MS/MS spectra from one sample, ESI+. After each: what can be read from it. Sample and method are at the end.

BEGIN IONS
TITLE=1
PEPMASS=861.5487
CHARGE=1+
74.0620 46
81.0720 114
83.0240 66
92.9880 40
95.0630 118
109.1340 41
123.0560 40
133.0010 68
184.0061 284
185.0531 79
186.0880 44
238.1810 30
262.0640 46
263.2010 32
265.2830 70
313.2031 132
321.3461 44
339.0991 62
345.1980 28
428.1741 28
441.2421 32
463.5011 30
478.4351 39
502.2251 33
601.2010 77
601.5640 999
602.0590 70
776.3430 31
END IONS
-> The ion is C45H82O13P+. A better scan would help confirm this. Retention time: 1417 s.

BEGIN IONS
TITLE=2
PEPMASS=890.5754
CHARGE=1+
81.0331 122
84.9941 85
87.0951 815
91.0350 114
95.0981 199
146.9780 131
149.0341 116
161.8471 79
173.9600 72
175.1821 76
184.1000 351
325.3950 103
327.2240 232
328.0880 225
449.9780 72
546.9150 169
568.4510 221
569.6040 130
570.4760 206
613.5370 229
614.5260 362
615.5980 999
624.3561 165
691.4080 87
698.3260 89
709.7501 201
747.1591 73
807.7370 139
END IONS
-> Tentative composition C46H85NO13P+. A better scan would help confirm this. Retention time: 1418 s.

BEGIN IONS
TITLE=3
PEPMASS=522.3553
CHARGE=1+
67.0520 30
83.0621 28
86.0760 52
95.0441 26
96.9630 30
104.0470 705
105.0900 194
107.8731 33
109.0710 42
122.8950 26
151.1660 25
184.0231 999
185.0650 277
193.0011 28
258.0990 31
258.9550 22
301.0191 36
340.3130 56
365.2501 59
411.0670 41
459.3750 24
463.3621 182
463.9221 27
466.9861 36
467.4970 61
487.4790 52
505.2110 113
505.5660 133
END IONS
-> Tentative composition C26H53NO7P+. Retention time: 1418 s.

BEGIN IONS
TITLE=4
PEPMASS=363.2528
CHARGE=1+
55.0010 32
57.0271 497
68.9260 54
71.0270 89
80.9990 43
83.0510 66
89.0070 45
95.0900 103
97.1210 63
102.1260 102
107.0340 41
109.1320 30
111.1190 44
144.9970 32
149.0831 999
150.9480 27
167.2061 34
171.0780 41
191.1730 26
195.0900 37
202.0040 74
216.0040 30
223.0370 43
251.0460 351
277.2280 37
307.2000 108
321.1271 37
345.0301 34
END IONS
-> Tentative composition C22H35O4+. A better scan would help confirm this. Some main peaks are unassigned, so the spectrum may be mixed. Retention time: 1418 s.

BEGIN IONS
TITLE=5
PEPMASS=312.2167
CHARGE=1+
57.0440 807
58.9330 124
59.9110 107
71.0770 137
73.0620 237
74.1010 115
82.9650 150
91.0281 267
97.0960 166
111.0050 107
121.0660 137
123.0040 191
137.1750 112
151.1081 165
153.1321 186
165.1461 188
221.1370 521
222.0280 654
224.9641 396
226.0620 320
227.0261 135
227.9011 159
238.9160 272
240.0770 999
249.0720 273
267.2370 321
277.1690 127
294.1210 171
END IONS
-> Tentative composition C17H30NO4+. Some main peaks are unassigned, so the spectrum may be mixed. Retention time: 1419 s.

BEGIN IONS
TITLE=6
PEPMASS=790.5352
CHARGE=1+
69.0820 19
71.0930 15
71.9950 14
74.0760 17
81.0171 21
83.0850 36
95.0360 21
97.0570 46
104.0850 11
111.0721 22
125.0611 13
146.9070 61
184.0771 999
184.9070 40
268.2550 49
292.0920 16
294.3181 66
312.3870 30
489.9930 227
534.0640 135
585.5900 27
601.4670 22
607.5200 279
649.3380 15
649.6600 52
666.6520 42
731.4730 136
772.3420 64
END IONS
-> Tentative composition C43H78NNaO8P+. Retention time: 1419 s.

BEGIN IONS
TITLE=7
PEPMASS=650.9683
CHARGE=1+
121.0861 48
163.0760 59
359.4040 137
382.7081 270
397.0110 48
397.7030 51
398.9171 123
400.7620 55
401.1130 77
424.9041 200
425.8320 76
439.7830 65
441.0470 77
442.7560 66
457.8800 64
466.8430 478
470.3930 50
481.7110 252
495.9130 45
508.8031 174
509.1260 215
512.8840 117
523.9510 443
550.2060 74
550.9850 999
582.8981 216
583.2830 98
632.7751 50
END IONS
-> Likely inorganic or metal-containing ion. (p = 0.65). Retention time: 1419 s.

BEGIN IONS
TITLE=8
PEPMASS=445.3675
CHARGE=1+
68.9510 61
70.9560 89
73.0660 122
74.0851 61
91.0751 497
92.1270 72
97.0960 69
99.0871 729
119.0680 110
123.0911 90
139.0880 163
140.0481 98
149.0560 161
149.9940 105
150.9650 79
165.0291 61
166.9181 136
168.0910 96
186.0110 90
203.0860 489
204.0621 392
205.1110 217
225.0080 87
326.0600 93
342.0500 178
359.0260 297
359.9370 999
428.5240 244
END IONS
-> No annotation. Retention time: 1419 s.

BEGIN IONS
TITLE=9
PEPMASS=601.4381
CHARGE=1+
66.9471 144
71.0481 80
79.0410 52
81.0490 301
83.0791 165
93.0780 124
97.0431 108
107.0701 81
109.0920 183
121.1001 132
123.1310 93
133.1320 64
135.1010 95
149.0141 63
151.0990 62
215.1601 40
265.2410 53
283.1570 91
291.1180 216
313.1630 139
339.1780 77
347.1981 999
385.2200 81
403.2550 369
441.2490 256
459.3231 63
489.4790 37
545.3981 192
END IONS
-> Tentative composition C37H62O4P+. This ion alone may not settle the call. Some main peaks are unassigned, so the spectrum may be mixed. Retention time: 1419 s.

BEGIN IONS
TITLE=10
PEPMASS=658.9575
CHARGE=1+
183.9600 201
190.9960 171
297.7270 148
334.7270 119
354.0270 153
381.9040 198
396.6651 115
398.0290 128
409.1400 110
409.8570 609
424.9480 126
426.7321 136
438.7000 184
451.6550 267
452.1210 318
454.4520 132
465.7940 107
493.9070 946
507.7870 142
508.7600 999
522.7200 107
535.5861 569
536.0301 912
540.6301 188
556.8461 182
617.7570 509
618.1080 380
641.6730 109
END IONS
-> Likely inorganic or metal-containing ion. (p = 0.65). Retention time: 1419 s.

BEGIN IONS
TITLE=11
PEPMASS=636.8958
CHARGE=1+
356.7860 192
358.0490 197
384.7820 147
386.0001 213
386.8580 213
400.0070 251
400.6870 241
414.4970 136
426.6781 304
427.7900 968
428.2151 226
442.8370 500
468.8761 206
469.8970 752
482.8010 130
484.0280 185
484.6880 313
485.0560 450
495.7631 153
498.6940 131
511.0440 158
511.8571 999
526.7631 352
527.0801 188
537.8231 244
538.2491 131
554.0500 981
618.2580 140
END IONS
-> Likely inorganic or metal-containing ion. (p = 0.65). Retention time: 1419 s.

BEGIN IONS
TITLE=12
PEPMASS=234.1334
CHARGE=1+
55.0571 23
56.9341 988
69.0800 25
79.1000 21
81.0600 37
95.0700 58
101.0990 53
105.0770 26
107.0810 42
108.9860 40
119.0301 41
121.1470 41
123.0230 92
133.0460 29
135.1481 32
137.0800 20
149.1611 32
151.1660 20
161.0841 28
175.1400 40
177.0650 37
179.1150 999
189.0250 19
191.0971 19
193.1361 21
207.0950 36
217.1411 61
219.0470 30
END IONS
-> Tentative composition C10H20NO5+. (p = 0.85). Retention time: 1420 s.

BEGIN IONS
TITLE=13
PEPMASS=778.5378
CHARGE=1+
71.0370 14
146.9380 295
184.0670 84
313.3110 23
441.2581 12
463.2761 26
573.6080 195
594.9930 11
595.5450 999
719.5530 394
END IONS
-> Tentative composition C44H77NO8P+. A better scan would help confirm this. (p = 0.74). Retention time: 1420 s.
Peaks:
595.5450: C41H71O2+

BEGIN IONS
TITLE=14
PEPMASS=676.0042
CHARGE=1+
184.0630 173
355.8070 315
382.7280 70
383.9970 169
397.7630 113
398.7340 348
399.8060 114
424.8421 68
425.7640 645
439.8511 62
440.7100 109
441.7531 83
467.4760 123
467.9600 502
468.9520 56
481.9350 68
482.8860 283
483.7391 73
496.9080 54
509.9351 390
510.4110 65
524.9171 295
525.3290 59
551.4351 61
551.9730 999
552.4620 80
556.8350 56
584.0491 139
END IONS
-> Likely inorganic or metal-containing ion. (p = 0.65). Retention time: 1420 s.

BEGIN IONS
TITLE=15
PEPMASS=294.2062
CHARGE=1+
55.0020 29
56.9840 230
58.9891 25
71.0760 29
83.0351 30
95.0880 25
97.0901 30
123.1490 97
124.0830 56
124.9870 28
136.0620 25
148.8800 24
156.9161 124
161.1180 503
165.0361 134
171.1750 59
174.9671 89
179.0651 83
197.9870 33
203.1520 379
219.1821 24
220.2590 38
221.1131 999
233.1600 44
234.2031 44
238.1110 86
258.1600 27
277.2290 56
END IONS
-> Likely formula C17H27NO3 ([M+H]+, ion C17H28NO3+). Some main peaks are unassigned, so the spectrum may be mixed. Retention time: 1420 s.

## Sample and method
Source: Homo sapiens
Acquired on: Orbitrap Eclipse
Preparation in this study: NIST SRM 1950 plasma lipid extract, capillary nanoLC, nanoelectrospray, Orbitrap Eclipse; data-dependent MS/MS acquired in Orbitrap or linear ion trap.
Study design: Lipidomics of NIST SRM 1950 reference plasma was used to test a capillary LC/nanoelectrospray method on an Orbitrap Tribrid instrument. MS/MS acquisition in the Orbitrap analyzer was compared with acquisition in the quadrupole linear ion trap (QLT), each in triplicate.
Run details: method: MS/MS in quadrupole linear ion trap; material: plasma (NIST SRM 1950 reference material)
Title: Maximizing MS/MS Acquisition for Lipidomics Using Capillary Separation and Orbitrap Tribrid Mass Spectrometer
Keywords: lipidomics, nanoLC, tribrid instrument
